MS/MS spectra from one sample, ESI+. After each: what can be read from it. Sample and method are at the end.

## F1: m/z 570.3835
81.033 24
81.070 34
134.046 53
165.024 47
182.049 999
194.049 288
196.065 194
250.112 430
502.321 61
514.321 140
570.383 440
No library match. No confident formula. Neutral losses: C4H8 to 514.321. By mass alone: 134.046 C5H4N5+. It comes off at 683 s.

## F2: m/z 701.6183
79.055 68 C6H7+
81.070 208 C6H9+
83.086 68 C6H11+
91.054 172 C7H7+
93.070 57 C7H9+
95.085 216 C7H11+
105.070 999 C8H9+
109.101 100 C8H13+
117.070 606 C9H9+
119.086 74 C9H11+
121.100 71
122.096 72 C8H12N+
123.116 65
131.085 636 C10H11+
143.085 77 C11H11+
145.101 280 C11H13+
159.116 110 C12H15+
171.117 80 C13H15+
173.133 64 C13H17+
355.299 205 C25H39O+
367.302 59
384.326 962 C26H42NO+
401.352 874 C26H45N2O+
450.390 64
575.502 110 C37H67O4+
665.597 731 C44H77N2O2+ loss of 2 H2O
Best ion formula, uncertain: C44H81N2O4+. It comes off at 683 s.
Structure candidates for C44H80N2O4 [M+H]+, most likely first: CCCCCCC(O)CCCCCCCCCCC(=O)NCc1cccc(CNC(=O)CCCCCCCCCCC(O)CCCCCC)c1: 48%; other: 52%

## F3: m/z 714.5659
76.040 169 C2H6NO2+
81.070 150 C6H9+
83.086 56 C6H11+
93.070 83 C7H9+
95.085 120 C7H11+
105.070 82 C8H9+
107.085 105 C8H11+
109.101 122 C8H13+
119.085 93 C9H11+
121.101 91
133.101 97
135.117 138
145.101 57 C11H13+
147.116 101 C11H15+
149.132 119 C11H17+
158.081 154 C7H12NO3+
159.116 119 C12H15+
161.132 127 C12H17+
175.148 66 C13H19+
187.148 81 C14H19+
199.148 77 C15H19+
201.163 176
211.149 43
215.179 129 C16H23+
229.195 42 C17H25+
238.145 45
243.174 91 C17H23O+
243.210 40
318.206 48 C19H28NO3+
321.257 121 C24H33+
339.268 237 C24H35O+
357.279 91 C24H37O2+
358.283 106
414.300 999 C26H40NO3+
415.301 41
675.097 40
Likely formula C44H75NO6 ([M+H]+, ion C44H76NO6+). Class: Steroids and steroid derivatives. It comes off at 683 s.
Structure candidates for C44H75NO6 [M+H]+, most likely first: CCCCCCCCC=CCCCCCCCC(=O)OC1CCC2(C)C(CCC3C2CC(O)C2(C)C(C(C)CCC(=O)NCC(=O)O)CCC32)C1 (in silico): 12%; CCCCCCCCC=CCCCCCCCC(=O)OC1CC2CC(O)CCC2(C)C2CCC3(C)C(C(C)CCC(=O)NCC(=O)O)CCC3C12 (in silico): 4%; other: 84%

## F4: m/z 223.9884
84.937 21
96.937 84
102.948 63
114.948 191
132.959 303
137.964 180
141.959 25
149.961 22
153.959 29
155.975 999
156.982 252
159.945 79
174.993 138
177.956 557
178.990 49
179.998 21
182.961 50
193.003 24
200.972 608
Reads as inorganic or metal-containing ion. It comes off at 686 s.

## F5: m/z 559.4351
79.054 496 C6H7+
81.070 999 C6H9+
83.085 246 C6H11+
91.054 332 C7H7+
93.070 780 C7H9+
95.086 690 C7H11+
95.091 130
97.065 125 C6H9O+
97.101 143 C7H13+
105.070 426 C8H9+
107.085 495 C8H11+
109.101 369 C8H13+
119.085 304 C9H11+
121.101 581
123.117 165
131.086 277 C10H11+
133.101 491
135.117 421
143.085 113 C11H11+
145.101 401 C11H13+
147.116 293 C11H15+
149.132 156 C11H17+
157.101 114 C12H13+
159.117 295 C12H15+
161.132 137 C12H17+
163.148 130 C12H19+
171.116 162 C13H15+
173.132 213 C13H17+
175.148 189 C13H19+
215.178 265
223.130 139
233.189 156 C16H25O+
279.157 120
307.227 127 C19H31O3+
309.242 132 C19H33O3+
541.424 158 C35H57O4+ loss of H2O
Composition C35H59O5+; not identified further. It comes off at 689 s.

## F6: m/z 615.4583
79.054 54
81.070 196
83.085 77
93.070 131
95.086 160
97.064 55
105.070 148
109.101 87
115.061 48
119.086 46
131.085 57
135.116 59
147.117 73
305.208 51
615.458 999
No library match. Formula candidates: C36H64NaO6+ (score 0.11, explains 83%). By mass alone: 147.117 C11H15+, 109.101 C8H13+, 105.070 C8H9+, 97.064 C6H9O+, 95.086 C7H11+, 93.070 C7H9+, 83.085 C6H11+, 81.070 C6H9+, 79.054 C6H7+. It comes off at 690 s.

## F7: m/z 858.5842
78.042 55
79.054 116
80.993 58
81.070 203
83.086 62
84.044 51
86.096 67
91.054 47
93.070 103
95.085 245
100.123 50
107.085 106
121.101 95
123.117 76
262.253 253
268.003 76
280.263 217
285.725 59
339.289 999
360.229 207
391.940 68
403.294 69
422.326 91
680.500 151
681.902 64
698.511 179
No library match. No confident formula. By mass alone: 107.085 C8H11+, 95.085 C7H11+, 93.070 C7H9+, 86.096 C5H12N+, 84.044 C4H6NO+, 83.086 C6H11+, 81.070 C6H9+, 79.054 C6H7+. It comes off at 692 s.

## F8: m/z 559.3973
81.070 126 C6H9+
83.085 59 C6H11+
93.070 74 C7H9+
95.085 160 C7H11+
105.069 47 C8H9+
107.086 42 C8H11+
109.101 72 C8H13+
119.085 49 C9H11+
121.101 88
131.085 48 C10H11+
133.101 46
159.117 40 C12H15+
165.090 28 C10H13O2+
171.116 40 C13H15+
180.944 33
190.004 34
223.130 54 C11H20NaO3+
279.155 58
461.418 33
559.394 999 C32H56NaO6+ (precursor)
Best ion formula, uncertain: C32H56NaO6+. It comes off at 693 s.

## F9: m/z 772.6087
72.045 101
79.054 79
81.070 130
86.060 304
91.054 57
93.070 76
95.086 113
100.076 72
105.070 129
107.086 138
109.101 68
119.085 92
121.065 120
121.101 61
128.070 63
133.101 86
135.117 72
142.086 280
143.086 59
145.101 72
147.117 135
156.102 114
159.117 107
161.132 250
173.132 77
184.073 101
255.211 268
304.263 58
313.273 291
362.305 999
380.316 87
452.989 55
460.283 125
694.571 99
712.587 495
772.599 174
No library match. No confident formula. Neutral losses: C2H4O2 to 712.587. By mass alone: 173.132 C13H17+, 161.132 C12H17+, 159.117 C12H15+, 156.102 C8H14NO2+, 147.117 C11H15+, 145.101 C11H13+, 143.086 C11H11+, 142.086 C7H12NO2+, 128.070 C6H10NO2+, 121.065 C8H9O+, 119.085 C9H11+, 109.101 C8H13+, 107.086 C8H11+, 105.070 C8H9+, 100.076 C5H10NO+, 95.086 C7H11+, 93.070 C7H9+, 91.054 C7H7+, 86.060 C4H8NO+, 81.070 C6H9+, 79.054 C6H7+, 72.045 C3H6NO+. It comes off at 693 s.

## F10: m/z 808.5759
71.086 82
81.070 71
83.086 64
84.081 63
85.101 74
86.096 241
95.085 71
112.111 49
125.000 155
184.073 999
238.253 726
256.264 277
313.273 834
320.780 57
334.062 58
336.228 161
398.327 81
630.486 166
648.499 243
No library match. No confident formula. By mass alone: 95.085 C7H11+, 86.096 C5H12N+, 85.101 C6H13+, 84.081 C5H10N+, 83.086 C6H11+, 81.070 C6H9+, 71.086 C5H11+. It comes off at 694 s.

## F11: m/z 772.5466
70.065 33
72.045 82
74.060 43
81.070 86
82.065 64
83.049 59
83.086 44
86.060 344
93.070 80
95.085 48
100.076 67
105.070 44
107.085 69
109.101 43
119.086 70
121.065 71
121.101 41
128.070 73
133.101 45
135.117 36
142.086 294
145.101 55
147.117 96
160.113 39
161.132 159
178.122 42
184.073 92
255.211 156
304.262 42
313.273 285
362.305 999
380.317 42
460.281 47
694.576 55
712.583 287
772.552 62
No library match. No confident formula. By mass alone: 161.132 C12H17+, 147.117 C11H15+, 145.101 C11H13+, 142.086 C7H12NO2+, 128.070 C6H10NO2+, 121.065 C8H9O+, 119.086 C9H11+, 107.085 C8H11+, 100.076 C5H10NO+, 93.070 C7H9+, 86.060 C4H8NO+, 83.049 C5H7O+, 82.065 C5H8N+, 81.070 C6H9+, 72.045 C3H6NO+. It comes off at 694 s.

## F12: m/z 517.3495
95.085 23
265.177 227 C14H26NaO3+
457.328 999 C27H46NaO4+ loss of C2H4O2
499.521 20
Best ion formula, uncertain: C29H50NaO6+. It comes off at 698 s.

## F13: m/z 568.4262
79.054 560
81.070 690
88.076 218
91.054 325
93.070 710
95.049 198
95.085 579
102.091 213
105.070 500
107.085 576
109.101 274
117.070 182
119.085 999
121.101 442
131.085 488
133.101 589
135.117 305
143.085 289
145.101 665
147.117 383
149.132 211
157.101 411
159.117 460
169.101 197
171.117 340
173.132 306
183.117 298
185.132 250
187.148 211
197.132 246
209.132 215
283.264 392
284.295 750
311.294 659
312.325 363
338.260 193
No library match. Formula candidates: C38H54N3O+ (score 0.36, explains 96%). By mass alone: 171.117 C13H15+, 169.101 C13H13+, 159.117 C12H15+, 157.101 C12H13+, 149.132 C11H17+, 147.117 C11H15+, 145.101 C11H13+, 143.085 C11H11+, 131.085 C10H11+, 119.085 C9H11+, 117.070 C9H9+, 109.101 C8H13+, 107.085 C8H11+, 105.070 C8H9+, 102.091 C5H12NO+, 95.085 C7H11+, 95.049 C6H7O+, 93.070 C7H9+, 91.054 C7H7+, 88.076 C4H10NO+, 81.070 C6H9+, 79.054 C6H7+. Possible markers: 91.054 (benzyl or tropylium). It comes off at 701 s.

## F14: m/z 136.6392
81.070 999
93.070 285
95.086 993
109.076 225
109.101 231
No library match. No confident formula. It comes off at 701 s.

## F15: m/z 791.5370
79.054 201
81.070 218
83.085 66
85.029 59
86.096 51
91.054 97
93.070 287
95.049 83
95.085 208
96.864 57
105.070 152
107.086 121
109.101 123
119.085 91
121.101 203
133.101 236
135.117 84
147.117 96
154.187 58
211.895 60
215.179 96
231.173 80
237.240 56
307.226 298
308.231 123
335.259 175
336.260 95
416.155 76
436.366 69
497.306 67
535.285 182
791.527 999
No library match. No confident formula. By mass alone: 147.117 C11H15+, 119.085 C9H11+, 109.101 C8H13+, 107.086 C8H11+, 105.070 C8H9+, 95.085 C7H11+, 95.049 C6H7O+, 93.070 C7H9+, 91.054 C7H7+, 86.096 C5H12N+, 85.029 C4H5O2+, 83.085 C6H11+, 81.070 C6H9+, 79.054 C6H7+. Possible markers: 91.054 (benzyl or tropylium), 86.096 (leucine or isoleucine immonium). It comes off at 702 s.

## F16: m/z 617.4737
105.069 27 C8H9+
268.830 25
327.850 30
335.219 113 C18H32NaO4+
337.236 112 C18H34NaO4+
389.805 26
546.460 28
572.856 32
581.835 32
617.475 999 C36H66NaO6+ (precursor)
Best ion formula, uncertain: C36H66NaO6+. A better scan would help confirm this. It comes off at 702 s.

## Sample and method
Listed for the study as a whole: Homo sapiens, Solanum lycopersicum
Mass spectrometer: Q Exactive
Group: mixture percent fecal 1_fecal 2_tomato_serum: 40_20_20_20
Extract: 70/30 methanol/water, SPE
Method: C18-RTshift chromatography, positive mode, Q Exactive
Material: mixture of extracts
Title: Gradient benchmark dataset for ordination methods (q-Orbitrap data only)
